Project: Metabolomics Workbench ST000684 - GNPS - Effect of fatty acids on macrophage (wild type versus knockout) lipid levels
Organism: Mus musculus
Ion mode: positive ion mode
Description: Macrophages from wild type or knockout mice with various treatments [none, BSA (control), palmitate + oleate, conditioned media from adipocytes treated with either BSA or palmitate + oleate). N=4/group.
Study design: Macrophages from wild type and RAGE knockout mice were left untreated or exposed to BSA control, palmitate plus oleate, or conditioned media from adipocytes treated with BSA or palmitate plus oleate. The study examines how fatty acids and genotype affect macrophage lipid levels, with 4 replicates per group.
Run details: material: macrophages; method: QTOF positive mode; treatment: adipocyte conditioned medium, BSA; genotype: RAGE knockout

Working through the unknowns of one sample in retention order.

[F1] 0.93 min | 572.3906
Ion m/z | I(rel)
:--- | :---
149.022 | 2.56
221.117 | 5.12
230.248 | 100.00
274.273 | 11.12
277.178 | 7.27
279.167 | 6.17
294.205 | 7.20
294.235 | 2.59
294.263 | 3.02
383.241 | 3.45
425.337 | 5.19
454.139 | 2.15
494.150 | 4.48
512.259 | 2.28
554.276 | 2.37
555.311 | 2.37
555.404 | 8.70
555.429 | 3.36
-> Candidate ion formulas, none certain: C29H54N3O8+ (score 0.09, explains 64%).

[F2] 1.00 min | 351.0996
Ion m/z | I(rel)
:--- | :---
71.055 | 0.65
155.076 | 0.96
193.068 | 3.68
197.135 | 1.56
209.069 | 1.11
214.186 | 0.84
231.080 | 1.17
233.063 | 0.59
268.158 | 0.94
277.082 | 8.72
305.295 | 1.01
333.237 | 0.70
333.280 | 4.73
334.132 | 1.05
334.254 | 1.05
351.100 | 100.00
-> The ion is C19H20KO4+. Another ion of the same compound would help confirm this.

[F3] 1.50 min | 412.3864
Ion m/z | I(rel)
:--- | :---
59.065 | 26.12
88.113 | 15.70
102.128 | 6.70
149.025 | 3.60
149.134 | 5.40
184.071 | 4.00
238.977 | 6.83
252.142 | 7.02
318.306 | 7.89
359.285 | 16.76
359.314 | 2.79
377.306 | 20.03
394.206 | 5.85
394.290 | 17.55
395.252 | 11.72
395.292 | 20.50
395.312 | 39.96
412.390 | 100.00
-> Small ions: 102.128 C6H16N+, 88.113 C5H14N+.

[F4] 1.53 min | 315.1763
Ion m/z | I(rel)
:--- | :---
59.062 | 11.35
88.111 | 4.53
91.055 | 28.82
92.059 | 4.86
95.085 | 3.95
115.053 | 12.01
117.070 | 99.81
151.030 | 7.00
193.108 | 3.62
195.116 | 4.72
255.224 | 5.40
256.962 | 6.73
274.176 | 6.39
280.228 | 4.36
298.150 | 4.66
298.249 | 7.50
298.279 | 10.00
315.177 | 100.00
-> Candidate ion formulas, none certain: C11H27N2O8+ (score 0.08, explains 37%). Small ions: 117.070 C9H9+, 91.055 C7H7+. Possible markers: 91.055 (benzyl or tropylium).

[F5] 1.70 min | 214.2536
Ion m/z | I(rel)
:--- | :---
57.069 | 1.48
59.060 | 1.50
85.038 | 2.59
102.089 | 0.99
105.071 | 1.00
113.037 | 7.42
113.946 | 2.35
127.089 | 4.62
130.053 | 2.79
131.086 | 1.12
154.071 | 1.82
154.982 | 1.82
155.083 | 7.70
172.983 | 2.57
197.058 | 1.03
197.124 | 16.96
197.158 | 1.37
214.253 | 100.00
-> Best ion formula, uncertain: C14H32N+.

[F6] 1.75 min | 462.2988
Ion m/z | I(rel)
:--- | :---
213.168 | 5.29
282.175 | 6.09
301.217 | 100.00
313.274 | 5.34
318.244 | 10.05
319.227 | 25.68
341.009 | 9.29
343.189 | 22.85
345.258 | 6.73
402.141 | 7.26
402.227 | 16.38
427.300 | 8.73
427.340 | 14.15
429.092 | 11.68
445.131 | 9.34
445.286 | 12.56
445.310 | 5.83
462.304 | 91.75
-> Candidate ion formulas, none certain: C23H45NO6P+ (score 0.81, explains 48%). If right, neutral C23H44NO6P, [M+H]+. Under C23H45NO6P+: assigned ions: 319.227 C20H31O3+, 318.244 C20H32NO2+, 313.274 C19H37O3+, 301.217 C20H29O2+.

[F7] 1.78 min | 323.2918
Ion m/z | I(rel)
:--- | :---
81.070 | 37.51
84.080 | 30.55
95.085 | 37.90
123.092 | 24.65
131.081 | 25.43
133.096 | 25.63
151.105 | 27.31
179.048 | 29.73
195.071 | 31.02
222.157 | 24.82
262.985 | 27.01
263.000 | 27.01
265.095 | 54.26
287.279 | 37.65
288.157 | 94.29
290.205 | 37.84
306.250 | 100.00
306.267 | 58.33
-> Small ions: 123.092 C7H11N2+, 95.085 C7H11+, 84.080 C5H10N+, 81.070 C6H9+. Possible markers: 84.080 (lysine or pipecolate immonium).

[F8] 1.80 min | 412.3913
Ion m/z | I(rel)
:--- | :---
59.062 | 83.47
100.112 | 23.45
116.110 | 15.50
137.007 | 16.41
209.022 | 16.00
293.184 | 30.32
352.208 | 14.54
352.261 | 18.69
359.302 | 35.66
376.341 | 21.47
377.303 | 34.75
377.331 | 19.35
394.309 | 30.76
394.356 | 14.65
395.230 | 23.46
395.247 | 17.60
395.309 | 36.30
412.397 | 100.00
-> Small ions: 100.112 C6H14N+.

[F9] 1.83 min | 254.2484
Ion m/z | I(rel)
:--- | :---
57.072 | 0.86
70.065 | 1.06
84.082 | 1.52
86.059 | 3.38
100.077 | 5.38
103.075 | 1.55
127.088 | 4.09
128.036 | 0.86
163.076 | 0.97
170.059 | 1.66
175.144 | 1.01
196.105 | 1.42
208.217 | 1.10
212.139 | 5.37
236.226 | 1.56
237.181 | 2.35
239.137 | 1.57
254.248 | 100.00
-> Best ion formula, uncertain: C16H32NO+. Another ion of the same compound would help confirm this.

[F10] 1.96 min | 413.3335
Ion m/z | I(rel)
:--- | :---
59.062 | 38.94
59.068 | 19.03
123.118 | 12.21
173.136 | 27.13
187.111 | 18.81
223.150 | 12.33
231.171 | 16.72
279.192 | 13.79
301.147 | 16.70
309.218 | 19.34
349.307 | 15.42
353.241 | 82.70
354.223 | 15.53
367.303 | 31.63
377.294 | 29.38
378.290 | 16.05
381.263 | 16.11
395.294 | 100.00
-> Not annotated.

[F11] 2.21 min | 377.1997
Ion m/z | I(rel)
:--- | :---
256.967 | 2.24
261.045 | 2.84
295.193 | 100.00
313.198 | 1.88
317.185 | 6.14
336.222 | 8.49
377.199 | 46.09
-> Candidate ion formulas, none certain: C20H30N2O3P+ (score 0.21, explains 63%).

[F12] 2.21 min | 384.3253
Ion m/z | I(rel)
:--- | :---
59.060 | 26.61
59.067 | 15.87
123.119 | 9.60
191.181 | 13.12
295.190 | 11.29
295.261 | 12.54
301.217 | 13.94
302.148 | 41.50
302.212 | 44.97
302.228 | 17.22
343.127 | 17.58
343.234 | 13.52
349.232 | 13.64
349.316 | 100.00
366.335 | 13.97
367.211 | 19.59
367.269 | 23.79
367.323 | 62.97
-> Small ions: 59.060 C2H7N2+.

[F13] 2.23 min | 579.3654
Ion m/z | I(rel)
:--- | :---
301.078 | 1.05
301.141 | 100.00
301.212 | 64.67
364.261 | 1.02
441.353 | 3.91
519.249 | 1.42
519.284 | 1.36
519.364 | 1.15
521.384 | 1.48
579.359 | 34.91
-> Candidate ion formulas, none certain: C31H51N2O8+ (score 0.35, explains 84%).

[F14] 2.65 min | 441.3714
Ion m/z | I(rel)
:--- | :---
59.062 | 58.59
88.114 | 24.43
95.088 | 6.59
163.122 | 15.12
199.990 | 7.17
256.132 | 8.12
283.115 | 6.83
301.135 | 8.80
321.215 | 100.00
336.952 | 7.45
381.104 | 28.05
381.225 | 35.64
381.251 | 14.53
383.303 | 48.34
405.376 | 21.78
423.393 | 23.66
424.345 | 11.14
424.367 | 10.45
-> Mass differences fit NH3 to 424.345. Small ions: 163.122 C10H15N2+.

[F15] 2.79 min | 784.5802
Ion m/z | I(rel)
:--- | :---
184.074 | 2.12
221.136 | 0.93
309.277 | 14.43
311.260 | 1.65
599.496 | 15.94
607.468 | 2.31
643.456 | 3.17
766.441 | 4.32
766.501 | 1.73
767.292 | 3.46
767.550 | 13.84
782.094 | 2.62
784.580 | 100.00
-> Likely formula C40H78O13 ([M+NH4]+, ion C40H82NO13+). This scan alone may not settle the call.
Possible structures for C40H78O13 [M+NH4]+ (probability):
  CCCCCCCCC=CCCCCCCCC(=O)OCCOCCOCCOCCOCCOCCOCCOCCOCCOCCOCCO (in silico): 0.15
  not listed: 0.85
Peak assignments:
  784.580 = C40H82NO13+ precursor
  767.550 = C40H79O13+ loss of NH3
  311.260 = C22H33N+•
  309.277 = C20H37O2+
  184.074 = C9H12O4+•

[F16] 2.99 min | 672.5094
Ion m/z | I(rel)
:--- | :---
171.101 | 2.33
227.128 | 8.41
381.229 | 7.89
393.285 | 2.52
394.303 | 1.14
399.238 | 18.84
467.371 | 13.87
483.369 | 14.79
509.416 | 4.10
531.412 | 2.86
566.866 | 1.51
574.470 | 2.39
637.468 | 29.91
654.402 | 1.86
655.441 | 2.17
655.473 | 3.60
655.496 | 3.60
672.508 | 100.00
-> Best ion formula, uncertain: C37H70NO9+.
Peak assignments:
  672.508 = C37H70NO9+ precursor
  637.468 = C37H65O8+ loss of H2O + NH3
  574.470 = C32H64NO7+ loss of C5H6O2
  483.369 = C28H51O6+
  467.371 = C28H51O5+
  399.238 = C21H35O7+
  393.285 = C20H41O7+
  227.128 = C12H19O4+
  171.101 = C9H15O3+

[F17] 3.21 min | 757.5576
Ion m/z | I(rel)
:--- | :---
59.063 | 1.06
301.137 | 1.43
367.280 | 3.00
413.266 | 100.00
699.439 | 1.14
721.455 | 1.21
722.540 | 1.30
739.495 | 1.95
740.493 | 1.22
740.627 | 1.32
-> Candidate ion formulas, none certain: C41H77N2O10+ (score 0.09, explains 67%).

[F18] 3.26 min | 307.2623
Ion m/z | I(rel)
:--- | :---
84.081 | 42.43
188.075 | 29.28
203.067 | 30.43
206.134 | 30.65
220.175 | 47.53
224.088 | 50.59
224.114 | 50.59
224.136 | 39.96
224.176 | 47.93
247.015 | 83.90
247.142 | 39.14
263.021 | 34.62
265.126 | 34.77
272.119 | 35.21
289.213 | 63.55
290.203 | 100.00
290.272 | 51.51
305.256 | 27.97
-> Small ions: 84.081 C5H10N+. Possible markers: 84.081 (lysine or pipecolate immonium).

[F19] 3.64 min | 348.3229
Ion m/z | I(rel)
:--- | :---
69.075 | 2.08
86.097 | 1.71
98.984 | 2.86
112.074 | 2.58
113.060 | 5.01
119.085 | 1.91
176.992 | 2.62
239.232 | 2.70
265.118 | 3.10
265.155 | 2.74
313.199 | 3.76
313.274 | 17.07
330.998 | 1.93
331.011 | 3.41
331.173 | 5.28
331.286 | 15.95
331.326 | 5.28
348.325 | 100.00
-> Small ions: 119.085 C9H11+, 113.060 C6H9O2+, 86.097 C5H12N+.

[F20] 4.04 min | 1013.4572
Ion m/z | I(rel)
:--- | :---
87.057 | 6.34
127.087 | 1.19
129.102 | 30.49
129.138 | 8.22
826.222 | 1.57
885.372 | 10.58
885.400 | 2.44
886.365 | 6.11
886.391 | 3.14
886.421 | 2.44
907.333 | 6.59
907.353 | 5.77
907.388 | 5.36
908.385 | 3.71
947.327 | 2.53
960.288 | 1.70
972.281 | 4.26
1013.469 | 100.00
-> Small ions: 129.138 C7H17N2+, 129.102 C6H13N2O+.

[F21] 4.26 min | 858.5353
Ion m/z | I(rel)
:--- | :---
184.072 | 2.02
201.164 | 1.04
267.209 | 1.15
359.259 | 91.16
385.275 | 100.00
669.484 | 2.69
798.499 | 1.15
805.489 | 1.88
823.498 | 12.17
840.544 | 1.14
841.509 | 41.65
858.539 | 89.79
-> Mass differences fit NH3 to 841.509, H2O + NH3 to 823.498.

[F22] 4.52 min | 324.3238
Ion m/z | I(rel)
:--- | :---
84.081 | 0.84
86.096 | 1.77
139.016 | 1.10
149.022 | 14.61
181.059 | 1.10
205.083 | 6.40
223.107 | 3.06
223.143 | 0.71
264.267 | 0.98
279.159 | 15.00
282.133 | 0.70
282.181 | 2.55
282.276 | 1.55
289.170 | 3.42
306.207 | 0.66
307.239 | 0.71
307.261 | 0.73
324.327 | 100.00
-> Mass differences fit C3H6 to 282.276. Small ions: 86.096 C5H12N+, 84.081 C5H10N+.

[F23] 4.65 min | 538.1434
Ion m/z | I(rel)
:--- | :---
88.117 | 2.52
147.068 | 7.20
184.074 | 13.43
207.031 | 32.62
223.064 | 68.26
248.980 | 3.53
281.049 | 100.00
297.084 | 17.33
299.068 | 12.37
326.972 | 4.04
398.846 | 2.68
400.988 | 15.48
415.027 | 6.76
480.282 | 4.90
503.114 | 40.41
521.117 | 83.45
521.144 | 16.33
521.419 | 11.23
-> Reads as siloxane background ion.

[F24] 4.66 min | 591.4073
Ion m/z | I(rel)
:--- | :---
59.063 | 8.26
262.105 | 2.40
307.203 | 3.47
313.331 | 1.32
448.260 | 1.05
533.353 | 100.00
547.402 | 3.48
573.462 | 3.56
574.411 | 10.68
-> Candidate ion formulas, none certain: C39H51N4O+ (score 0.08, explains 62%).

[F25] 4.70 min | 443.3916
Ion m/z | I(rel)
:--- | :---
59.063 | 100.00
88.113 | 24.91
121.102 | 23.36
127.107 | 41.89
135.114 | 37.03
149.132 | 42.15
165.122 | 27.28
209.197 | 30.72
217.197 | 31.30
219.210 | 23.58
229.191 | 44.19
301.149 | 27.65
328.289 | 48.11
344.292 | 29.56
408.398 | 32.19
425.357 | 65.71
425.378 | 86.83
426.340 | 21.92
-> The ion is C30H51O2+. This scan alone may not settle the call.
